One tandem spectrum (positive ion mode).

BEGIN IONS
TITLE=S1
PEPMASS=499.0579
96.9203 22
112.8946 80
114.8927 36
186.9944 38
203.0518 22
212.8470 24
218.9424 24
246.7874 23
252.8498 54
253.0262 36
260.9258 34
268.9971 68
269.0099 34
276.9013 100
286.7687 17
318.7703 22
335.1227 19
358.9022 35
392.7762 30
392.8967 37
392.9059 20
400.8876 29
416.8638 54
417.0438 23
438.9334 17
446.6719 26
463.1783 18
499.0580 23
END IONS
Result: Reads as inorganic or metal-containing ion. Observed at 0.4 min.

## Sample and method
Source: Homo sapiens
Sample: clinical group: fatty liver disease (NAFLD); material: serum; method: positive mode QTOF; time: baseline; treatment: subcutaneous leptin
Dataset: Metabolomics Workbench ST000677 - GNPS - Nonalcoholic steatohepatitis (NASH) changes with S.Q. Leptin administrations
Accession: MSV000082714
